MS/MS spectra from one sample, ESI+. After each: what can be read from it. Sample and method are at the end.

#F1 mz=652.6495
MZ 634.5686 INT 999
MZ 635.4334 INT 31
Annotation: Tentative composition C42H84NO3+. What was isolated is the M+2 isotope of that ion. Retention time: 1519 s.

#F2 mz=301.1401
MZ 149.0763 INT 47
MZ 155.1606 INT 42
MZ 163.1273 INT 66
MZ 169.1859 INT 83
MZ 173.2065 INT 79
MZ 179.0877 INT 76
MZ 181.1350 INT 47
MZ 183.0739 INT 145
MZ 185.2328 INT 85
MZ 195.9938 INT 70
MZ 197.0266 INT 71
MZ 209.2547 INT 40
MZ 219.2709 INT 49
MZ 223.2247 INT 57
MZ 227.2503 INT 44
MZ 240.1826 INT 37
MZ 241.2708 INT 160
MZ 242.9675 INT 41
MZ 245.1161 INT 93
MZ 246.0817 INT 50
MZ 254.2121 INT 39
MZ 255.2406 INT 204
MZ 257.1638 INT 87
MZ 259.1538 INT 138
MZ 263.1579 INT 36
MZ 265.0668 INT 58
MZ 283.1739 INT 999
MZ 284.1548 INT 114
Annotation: Tentative composition C16H22NaO4+. A better scan would help confirm this. Some main peaks are unassigned, so the spectrum may be mixed. Retention time: 1499 s.

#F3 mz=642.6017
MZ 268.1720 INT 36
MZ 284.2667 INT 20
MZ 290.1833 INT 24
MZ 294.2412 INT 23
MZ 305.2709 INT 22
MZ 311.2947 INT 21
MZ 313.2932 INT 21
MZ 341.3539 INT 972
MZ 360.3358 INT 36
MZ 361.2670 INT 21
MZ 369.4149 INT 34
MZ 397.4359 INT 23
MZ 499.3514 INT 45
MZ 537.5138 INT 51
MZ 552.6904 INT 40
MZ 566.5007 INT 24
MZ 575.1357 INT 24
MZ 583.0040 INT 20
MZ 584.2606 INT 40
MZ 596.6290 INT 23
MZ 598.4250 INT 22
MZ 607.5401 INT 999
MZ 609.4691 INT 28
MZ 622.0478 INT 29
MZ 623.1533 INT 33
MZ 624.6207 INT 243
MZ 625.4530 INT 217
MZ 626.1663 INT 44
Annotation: Tentative composition C39H80NO5+. Some main peaks are unassigned, so the spectrum may be mixed. Retention time: 1504 s.

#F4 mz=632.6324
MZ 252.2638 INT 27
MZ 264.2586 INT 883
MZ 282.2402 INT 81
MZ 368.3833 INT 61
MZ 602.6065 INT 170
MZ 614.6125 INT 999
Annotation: Composition C42H82NO2+; not identified further. A better scan would help confirm this. Some main peaks are unassigned, so the spectrum may be mixed. Retention time: 1515 s.

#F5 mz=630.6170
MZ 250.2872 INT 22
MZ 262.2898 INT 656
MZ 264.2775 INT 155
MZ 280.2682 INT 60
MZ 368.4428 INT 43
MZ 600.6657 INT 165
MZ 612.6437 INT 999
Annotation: Tentative composition C42H80NO2+. A better scan would help confirm this. Some main peaks are unassigned, so the spectrum may be mixed. Retention time: 1476 s.

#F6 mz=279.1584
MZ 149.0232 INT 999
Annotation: C16H23O4+; most likely C16H22O4 as [M+H]+. No structure assigned. Class: Benzene and substituted derivatives. Confidence 0.82. Retention time: 1513 s.
Chance of each structure for C16H22O4 [M+H]+: 0.27 Dibutyl phthalate, CCCCOC(=O)c1ccccc1C(=O)OCCCC; 0.07 Diisobutyl phthalate, CC(C)COC(=O)c1ccccc1C(=O)OCC(C)C; 0.07 Octyl hydrogen phthalate, CCCCCCCCOC(=O)c1ccccc1C(=O)O; 0.59 not listed
Peak assignments: 149.0232 C8H5O3+

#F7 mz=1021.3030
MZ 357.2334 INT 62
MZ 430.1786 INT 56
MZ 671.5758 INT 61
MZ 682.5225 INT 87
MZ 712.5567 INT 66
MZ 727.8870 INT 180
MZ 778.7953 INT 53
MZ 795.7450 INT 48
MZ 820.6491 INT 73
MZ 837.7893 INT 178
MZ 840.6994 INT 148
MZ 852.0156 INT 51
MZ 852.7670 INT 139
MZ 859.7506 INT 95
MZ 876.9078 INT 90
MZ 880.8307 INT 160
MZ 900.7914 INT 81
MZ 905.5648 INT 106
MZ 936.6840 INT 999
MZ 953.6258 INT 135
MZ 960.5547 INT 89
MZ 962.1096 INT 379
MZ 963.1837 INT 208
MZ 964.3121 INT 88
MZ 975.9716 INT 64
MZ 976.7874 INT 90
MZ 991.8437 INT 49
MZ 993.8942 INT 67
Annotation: Tentative composition C47H54N2NaO22+. Another ion of the same compound would help confirm this. Some main peaks are unassigned, so the spectrum may be mixed. Retention time: 1478 s.

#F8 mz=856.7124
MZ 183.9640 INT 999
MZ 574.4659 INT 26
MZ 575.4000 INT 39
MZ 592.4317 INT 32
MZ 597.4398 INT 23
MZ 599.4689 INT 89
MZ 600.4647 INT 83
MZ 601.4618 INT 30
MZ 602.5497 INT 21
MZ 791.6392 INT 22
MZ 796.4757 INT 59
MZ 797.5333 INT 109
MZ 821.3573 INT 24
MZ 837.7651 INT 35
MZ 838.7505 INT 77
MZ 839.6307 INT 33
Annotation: Probably PC O-42:2, C50H98NO7P, as [M+H]+. A better scan would help confirm this. Confidence 0.71. Retention time: 1500 s.
Peak assignments: 183.9640 C2H3NO7P+

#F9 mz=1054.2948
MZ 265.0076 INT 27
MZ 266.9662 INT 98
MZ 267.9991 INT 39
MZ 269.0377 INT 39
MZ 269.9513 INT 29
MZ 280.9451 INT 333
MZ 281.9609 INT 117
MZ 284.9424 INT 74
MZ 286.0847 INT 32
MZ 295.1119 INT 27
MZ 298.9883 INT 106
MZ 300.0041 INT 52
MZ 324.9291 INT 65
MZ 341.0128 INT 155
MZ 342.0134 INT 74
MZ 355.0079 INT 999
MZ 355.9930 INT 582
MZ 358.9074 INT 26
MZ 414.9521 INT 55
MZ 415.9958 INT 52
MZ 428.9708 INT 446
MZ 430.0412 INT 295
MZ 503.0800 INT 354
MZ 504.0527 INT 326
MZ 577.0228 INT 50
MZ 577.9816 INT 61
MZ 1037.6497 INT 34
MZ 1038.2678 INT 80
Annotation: Likely siloxane background ion. A better scan would help confirm this. Confidence 0.93. Retention time: 1506 s.

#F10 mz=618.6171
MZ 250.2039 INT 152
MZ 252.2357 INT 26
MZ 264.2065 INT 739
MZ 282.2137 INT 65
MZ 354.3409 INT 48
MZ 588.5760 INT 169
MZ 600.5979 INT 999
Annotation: Composition C41H80NO2+; not identified further. A better scan would help confirm this. Retention time: 1502 s.

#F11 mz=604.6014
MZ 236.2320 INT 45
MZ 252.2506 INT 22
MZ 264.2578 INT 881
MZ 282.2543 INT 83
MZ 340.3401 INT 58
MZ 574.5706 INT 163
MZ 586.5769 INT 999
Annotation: Composition C40H78NO2+; not identified further. A better scan would help confirm this. Some main peaks are unassigned, so the spectrum may be mixed. Retention time: 1469 s.

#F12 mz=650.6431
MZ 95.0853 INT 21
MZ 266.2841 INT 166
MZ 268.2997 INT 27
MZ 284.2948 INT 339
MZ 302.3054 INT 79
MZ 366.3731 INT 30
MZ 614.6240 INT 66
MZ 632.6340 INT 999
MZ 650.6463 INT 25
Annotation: Tentatively the lipid Cer 42:1;O2 (C42H83NO3, [M+H]+). Confidence 0.67. Retention time: 1483 s.
Peak assignments: 266.2841 C18H36N+; 284.2948 C18H38NO+; 302.3054 C18H40NO2+; 614.6240 C42H80NO+; 632.6340 C42H82NO2+; 650.6463 C42H84NO3+ precursor

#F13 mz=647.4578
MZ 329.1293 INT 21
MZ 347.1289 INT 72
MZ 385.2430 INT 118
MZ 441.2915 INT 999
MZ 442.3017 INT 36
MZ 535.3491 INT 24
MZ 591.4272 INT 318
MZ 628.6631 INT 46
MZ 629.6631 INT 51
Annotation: C42H64O3P+; most likely C42H63O3P as [M+H]+. No structure assigned. Class: Benzene and substituted derivatives. A better scan would help confirm this. Confidence 0.90. Retention time: 1483 s.
Chance of each structure for C42H63O3P [M+H]+: 0.39 Irgafos 168, CC(C)(C)c1ccc(OP(Oc2ccc(C(C)(C)C)cc2C(C)(C)C)Oc2ccc(C(C)(C)C)cc2C(C)(C)C)c(C(C)(C)C)c1; 0.03 tris(3,5-ditert-butylphenyl) phosphite, CC(C)(C)c1cc(OP(Oc2cc(C(C)(C)C)cc(C(C)(C)C)c2)Oc2cc(C(C)(C)C)cc(C(C)(C)C)c2)cc(C(C)(C)C)c1; 0.58 not listed

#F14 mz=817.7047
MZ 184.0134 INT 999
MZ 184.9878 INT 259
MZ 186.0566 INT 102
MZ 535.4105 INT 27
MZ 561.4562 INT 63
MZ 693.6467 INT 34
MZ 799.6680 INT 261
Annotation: Tentative composition C47H96N2O6P+. What was isolated is the M+2 isotope of that ion. Confidence 0.59. Retention time: 1471 s.

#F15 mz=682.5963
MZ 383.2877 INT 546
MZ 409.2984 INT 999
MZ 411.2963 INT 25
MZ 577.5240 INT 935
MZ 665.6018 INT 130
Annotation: Composition C41H80NO6+; not identified further. A better scan would help confirm this. Some main peaks are unassigned, so the spectrum may be mixed. Retention time: 1487 s.

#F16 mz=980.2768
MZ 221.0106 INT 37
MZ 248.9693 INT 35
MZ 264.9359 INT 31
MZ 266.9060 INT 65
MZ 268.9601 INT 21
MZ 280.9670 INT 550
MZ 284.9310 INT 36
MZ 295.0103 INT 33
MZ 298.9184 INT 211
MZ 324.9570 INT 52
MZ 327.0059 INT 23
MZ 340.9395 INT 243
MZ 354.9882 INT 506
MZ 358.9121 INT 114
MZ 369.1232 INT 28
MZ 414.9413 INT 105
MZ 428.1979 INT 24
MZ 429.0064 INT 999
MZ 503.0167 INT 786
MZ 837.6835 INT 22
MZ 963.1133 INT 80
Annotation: C45H51NNaO22+; most likely C45H51NO22 as [M+Na]+. No structure assigned. A better scan would help confirm this. Confidence 0.93. Retention time: 1479 s.
Peak assignments: 429.0064 C17H10NaO12+

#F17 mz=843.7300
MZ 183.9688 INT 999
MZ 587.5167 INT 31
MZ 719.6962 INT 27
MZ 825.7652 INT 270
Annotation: Tentative composition C49H100N2O6P+. A better scan would help confirm this. Some main peaks are unassigned, so the spectrum may be mixed. Retention time: 1513 s.

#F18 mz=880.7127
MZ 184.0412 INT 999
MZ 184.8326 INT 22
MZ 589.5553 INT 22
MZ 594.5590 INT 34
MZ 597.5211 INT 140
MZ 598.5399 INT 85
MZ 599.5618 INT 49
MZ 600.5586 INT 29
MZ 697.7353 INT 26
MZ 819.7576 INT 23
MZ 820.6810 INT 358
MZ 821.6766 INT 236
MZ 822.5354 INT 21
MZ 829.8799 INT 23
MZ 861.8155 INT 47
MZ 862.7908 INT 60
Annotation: Tentative composition C52H99NO7P+. A better scan would help confirm this. Retention time: 1498 s.

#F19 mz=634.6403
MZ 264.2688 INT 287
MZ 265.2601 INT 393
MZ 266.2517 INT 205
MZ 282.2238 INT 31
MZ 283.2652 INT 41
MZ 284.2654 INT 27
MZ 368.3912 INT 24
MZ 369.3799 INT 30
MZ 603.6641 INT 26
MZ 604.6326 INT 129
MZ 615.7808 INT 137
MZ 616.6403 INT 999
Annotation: Tentative composition C42H82NO2+. What was isolated is the M+2 isotope of that ion. Retention time: 1518 s.

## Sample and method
Mass spectrometer: LTQ Velos ETD
This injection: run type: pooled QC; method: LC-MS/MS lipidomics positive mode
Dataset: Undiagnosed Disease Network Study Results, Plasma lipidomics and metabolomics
